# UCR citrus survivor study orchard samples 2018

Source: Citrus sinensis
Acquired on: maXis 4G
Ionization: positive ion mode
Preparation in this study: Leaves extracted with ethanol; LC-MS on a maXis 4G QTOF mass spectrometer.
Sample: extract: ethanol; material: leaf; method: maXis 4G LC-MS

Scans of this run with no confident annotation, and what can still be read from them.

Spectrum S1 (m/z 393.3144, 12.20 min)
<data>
<ion mz="121.1015" intensity="2" label="C9H13+"/>
<ion mz="145.1000" intensity="2" label="C11H13+"/>
<ion mz="173.0936" intensity="2"/>
<ion mz="209.1306" intensity="2"/>
<ion mz="253.1582" intensity="3" label="C18H21O+"/>
<ion mz="254.1592" intensity="2"/>
<ion mz="267.1766" intensity="2"/>
<ion mz="268.1809" intensity="22" label="C19H24O+•"/>
<ion mz="269.1865" intensity="4"/>
<ion mz="393.3146" intensity="100" label="C28H41O+ precursor"/>
</data>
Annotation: Best ion formula, uncertain: C28H41O+. A better scan would help confirm this.
Possible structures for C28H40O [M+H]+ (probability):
  Ergosta-4,6,8(14),22-tetraen-3-one, CC(C)C(C)C=CC(C)C1CCC2=C3C=CC4=CC(=O)CCC4(C)C3CCC21C (0.38)
  not listed (0.62)

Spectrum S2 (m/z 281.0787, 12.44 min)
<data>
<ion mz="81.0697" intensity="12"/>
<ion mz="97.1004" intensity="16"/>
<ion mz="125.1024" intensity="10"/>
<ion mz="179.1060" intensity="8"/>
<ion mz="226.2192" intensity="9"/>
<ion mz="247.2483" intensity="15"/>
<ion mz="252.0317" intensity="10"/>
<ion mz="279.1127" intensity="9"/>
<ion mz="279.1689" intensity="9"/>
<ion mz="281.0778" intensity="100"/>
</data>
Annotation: Best ion formula, uncertain: C15H14NaO4+.

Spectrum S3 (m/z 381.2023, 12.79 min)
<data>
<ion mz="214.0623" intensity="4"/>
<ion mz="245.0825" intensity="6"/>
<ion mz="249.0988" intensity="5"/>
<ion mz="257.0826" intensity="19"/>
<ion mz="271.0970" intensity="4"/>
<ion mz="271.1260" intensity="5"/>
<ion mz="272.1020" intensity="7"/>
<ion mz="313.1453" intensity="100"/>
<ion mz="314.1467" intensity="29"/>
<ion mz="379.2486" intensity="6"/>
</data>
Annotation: Best ion formula, uncertain: C22H30NaO4+. A better scan would help confirm this.

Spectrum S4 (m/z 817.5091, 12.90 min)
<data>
<ion mz="153.0532" intensity="6"/>
<ion mz="177.0852" intensity="5"/>
<ion mz="283.2409" intensity="5" label="C21H31+"/>
<ion mz="313.2724" intensity="6" label="C19H37O3+"/>
<ion mz="353.2768" intensity="6"/>
<ion mz="580.2830" intensity="11"/>
<ion mz="591.4957" intensity="64" label="C37H67O5+"/>
<ion mz="592.5019" intensity="23"/>
<ion mz="815.5026" intensity="8"/>
<ion mz="817.5127" intensity="100" label="C46H73O12+ precursor"/>
</data>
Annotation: Best ion formula, uncertain: C46H73O12+. Another ion of the same compound would help confirm this.

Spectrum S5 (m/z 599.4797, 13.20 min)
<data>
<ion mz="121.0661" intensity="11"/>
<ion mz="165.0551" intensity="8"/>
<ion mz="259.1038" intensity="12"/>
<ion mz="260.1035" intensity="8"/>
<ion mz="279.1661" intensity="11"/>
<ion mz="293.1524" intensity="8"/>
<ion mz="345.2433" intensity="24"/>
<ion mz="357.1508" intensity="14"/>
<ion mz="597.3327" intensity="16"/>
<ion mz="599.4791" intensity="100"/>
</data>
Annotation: No annotation.

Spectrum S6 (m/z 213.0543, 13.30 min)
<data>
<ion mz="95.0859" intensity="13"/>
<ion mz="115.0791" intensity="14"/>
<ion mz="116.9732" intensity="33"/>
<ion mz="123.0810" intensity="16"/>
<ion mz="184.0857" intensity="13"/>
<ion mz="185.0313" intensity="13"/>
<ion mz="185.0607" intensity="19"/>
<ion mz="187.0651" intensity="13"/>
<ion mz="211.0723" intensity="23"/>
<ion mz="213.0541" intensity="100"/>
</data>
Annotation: Best ion formula, uncertain: C13H9O3+. A better scan would help confirm this. Much of the strong signal is not assigned to this ion.

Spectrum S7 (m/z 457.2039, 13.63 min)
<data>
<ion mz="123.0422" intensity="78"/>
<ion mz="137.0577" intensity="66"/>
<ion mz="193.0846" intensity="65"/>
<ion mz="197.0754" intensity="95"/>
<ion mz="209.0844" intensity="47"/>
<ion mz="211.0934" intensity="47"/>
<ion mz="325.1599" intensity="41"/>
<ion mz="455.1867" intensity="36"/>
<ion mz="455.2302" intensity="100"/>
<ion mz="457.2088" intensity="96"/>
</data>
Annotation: Mass differences fit C5H8O4 to 325.1599.

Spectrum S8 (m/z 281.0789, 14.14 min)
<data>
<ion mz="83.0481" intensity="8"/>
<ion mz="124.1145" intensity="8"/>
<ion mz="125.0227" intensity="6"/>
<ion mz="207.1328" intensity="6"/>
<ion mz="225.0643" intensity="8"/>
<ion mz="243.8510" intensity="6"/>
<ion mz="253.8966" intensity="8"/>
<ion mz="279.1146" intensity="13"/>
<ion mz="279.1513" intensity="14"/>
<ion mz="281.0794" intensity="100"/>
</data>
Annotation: Composition C15H14NaO4+; not identified further. Another ion of the same compound would help confirm this.

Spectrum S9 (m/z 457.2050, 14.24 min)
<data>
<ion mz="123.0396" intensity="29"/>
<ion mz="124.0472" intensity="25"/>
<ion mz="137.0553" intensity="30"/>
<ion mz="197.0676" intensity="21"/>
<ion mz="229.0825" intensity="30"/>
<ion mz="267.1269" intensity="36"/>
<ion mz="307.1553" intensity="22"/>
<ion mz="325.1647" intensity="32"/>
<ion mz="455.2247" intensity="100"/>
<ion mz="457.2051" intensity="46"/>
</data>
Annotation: Unknown.

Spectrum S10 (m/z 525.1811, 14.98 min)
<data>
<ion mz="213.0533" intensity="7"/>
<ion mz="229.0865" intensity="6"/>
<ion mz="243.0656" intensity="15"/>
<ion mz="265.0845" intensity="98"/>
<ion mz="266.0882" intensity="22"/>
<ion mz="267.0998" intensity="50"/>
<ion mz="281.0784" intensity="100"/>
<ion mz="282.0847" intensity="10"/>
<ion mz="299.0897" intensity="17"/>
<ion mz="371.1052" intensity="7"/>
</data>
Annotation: Formula candidates: C26H29N4O6S+ (97% of fragment height).

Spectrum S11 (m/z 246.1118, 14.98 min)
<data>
<ion mz="103.0536" intensity="17" label="C8H7+"/>
<ion mz="115.0540" intensity="18" label="C9H7+"/>
<ion mz="128.0616" intensity="20" label="C10H8+•"/>
<ion mz="131.0492" intensity="45" label="C9H7O+"/>
<ion mz="132.0531" intensity="14"/>
<ion mz="187.0383" intensity="25" label="C11H7O3+"/>
<ion mz="189.0544" intensity="100" label="C11H9O3+"/>
<ion mz="190.0584" intensity="17"/>
<ion mz="229.0854" intensity="19" label="C14H13O3+"/>
<ion mz="244.1052" intensity="17"/>
</data>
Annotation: Best ion formula, uncertain: C14H16NO3+.

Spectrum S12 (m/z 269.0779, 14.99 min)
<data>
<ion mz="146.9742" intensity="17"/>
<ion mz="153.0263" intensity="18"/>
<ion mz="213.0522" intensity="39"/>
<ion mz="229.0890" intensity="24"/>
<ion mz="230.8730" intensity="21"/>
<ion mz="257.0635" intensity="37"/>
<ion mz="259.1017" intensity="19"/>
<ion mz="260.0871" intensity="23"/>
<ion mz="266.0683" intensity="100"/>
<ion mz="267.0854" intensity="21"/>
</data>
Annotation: Unknown.

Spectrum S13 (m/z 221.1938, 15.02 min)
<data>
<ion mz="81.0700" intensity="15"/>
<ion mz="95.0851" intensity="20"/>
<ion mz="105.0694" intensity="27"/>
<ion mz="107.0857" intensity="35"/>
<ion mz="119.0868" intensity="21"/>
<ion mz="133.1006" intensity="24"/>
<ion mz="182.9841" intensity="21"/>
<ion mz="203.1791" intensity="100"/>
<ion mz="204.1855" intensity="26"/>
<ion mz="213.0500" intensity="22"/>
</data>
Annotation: Not annotated.
